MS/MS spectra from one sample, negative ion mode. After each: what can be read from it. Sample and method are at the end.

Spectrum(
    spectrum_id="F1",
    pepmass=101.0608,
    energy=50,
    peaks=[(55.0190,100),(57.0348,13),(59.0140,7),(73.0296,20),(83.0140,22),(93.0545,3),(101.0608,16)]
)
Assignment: Mass differences fit C2H6O to 55.0190. Fragments: 73.0296 C3H5O2-, 57.0348 C3H5O-, 55.0190 C3H3O-. [M-H]- of C5H10O2; best candidate, uncertain: Ethyl propionate, CCOC(=O)CC. (p = 0.63) The spectrum may be mixed. tR 284 s.
Possible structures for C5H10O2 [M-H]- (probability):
  0.63 Ethyl propionate, CCOC(=O)CC
  0.04 2-methylbutanoate, CCC(C)C(=O)O
  0.33 not listed

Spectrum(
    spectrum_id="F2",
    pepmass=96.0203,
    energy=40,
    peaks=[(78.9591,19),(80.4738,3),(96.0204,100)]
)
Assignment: Tentative composition C3H2N3O-. This scan alone may not settle the call. tR 285 s.

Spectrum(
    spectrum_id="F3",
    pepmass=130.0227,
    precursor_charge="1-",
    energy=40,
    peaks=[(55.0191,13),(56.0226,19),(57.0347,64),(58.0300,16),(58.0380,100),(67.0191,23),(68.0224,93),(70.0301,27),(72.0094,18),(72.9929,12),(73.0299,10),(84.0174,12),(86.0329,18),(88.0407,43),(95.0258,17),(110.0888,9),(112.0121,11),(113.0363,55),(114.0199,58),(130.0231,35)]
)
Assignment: Mass differences fit H2O to 112.0121, CO2 to 86.0329, CH2O2 to 84.0174, C2H2O3 to 56.0226. The ion is C5H5O4-. The selected precursor is its M+1 isotope peak. tR 285 s.

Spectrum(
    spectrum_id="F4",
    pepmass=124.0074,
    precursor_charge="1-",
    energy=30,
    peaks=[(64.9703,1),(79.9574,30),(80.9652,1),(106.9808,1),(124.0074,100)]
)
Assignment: [M-H]- of C2H7NO3S, probably Taurine, NCCS(=O)(=O)O. Likely class: Organic sulfonic acids and derivatives. (p = 0.77). tR 285 s.
Possible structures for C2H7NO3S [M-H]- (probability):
  0.77 Taurine, NCCS(=O)(=O)O
  0.23 not listed

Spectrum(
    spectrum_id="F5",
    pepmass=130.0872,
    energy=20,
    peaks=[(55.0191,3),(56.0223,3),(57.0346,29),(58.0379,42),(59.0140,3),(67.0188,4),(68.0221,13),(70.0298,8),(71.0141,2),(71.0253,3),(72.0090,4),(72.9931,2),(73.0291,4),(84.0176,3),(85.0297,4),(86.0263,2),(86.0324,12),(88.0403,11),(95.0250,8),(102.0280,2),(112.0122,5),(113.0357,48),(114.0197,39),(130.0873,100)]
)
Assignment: Main product ions: 88.0403 C3H6NO2-, 85.0297 C4H5O2-, 72.0090 C2H2NO2-, 70.0298 C3H4NO-, 67.0188 C4H3O-, 57.0346 C3H5O-. The ion is C6H12NO2-. The spectrum may be mixed. tR 286 s.

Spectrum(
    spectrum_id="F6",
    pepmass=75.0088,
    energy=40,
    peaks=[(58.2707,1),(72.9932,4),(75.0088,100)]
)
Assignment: The ion is C2H3O3-. Possibly formed in the source. tR 286 s.

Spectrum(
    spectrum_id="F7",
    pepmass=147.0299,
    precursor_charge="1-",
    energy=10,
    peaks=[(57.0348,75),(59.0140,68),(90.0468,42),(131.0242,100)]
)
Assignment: Fragments: 59.0140 C2H3O2-, 57.0348 C3H5O-. The ion is C5H7O5-. (p = 1.00). tR 287 s.

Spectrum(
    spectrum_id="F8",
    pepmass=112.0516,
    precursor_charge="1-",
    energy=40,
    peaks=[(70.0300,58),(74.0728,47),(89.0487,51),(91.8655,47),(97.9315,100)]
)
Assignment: The ion is C4H6N3O-. This scan alone may not settle the call. Much of the strong signal is not assigned to this ion. tR 289 s.

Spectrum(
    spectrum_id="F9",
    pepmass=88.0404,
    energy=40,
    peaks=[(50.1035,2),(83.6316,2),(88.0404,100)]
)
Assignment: The ion is C3H6NO2-. This scan alone may not settle the call. tR 290 s.

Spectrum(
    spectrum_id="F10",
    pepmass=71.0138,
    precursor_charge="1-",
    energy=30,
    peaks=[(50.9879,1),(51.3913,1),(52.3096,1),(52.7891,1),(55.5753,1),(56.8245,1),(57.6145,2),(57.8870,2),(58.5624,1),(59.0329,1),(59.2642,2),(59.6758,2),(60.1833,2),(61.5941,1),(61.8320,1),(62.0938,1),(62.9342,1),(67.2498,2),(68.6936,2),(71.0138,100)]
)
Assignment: Tentative composition C3H3O2-. tR 292 s.

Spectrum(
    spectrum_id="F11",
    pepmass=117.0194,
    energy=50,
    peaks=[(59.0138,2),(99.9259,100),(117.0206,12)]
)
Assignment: The ion is C4H5O4-. The spectrum may be mixed. tR 294 s.

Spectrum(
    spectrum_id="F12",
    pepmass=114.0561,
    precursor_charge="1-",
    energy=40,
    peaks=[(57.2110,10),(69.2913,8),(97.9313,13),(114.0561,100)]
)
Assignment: The ion is C5H8NO2-. This scan alone may not settle the call. tR 294 s.

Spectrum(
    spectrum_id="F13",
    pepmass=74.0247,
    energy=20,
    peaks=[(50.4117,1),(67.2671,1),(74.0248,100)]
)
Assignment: The ion is C2H4NO2-. Possibly formed in the source. tR 295 s.

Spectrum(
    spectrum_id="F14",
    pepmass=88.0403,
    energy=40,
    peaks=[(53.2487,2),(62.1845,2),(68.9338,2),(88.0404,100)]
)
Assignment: The ion is C3H6NO2-. This scan alone may not settle the call. tR 296 s.

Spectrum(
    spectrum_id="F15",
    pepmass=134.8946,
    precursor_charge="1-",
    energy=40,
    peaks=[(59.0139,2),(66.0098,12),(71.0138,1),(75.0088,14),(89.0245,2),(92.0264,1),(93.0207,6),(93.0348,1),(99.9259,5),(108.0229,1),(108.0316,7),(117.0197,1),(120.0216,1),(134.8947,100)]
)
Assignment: No formula scored well. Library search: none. tR 297 s.

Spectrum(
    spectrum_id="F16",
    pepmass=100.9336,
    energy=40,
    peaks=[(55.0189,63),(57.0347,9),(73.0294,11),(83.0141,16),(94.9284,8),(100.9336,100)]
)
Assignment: No formula scored well. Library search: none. The spectrum may be mixed. tR 298 s.

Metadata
Mass spectrometer: Thermo Orbitrap Exploris 120
Run type: pooled QC
Sample: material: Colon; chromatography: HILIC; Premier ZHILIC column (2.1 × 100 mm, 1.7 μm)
Data set: In Vivo Metabolic Flux Analysis of Glycolysis and the Pentose Phosphate Pathway Using U-¹³C-Glucose Stable Isotope Tracing
Accession: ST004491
